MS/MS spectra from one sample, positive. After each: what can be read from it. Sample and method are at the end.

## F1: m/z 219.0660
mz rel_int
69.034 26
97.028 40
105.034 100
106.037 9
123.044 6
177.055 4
C12H11O4+; most likely C12H10O4 as [M+H]+. No structure assigned. Confidence 0.70. Retention time: 117 s.
Assigned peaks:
69.034 = C4H5O+
97.028 = C5H5O2+
105.034 = C7H5O+
123.044 = C7H7O2+ loss of C5H4O2
177.055 = C10H9O3+ loss of C2H2O
Ranked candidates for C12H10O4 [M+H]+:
(5-oxo-2H-pyran-2-yl) benzoate, O=C1C=CC(OC(=O)c2ccccc2)OC1: 35%
(4-oxo-2,3-dihydropyran-3-yl) benzoate, O=C(OC1COC=CC1=O)c1ccccc1: 6%
(5-oxo-2H-furan-2-yl)methyl benzoate, O=C1C=CC(COC(=O)c2ccccc2)O1: 4%
something else: 55%

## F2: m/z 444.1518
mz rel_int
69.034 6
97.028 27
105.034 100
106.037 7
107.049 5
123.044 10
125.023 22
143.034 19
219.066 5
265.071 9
Low-mass fragments fit 69.034 C4H5O+. Ranked ion formulas (unconfirmed): C19H26NO11+ (93% of fragment height). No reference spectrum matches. Retention time: 116 s.

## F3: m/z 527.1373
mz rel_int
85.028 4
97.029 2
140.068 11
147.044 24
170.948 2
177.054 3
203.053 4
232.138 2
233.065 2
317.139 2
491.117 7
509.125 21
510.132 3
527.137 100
Tentative composition C21H28NaO14+. Confidence 0.61. Retention time: 118 s.
Assigned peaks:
85.028 = C4H5O2+
97.029 = C5H5O2+
177.054 = C10H9O3+
203.053 = C6H12NaO6+
317.139 = C18H21O5+
509.125 = C21H26NaO13+ loss of H2O
510.132 = C21H27NaO13+•
527.137 = C21H28NaO14+ precursor

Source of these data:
Organism: Mus musculus
Instrument: Q Exactive
Study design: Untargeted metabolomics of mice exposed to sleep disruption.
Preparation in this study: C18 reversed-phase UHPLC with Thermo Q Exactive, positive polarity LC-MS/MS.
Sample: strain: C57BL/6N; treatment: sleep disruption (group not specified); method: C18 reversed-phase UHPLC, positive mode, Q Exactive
Project: ONR MouseStudy
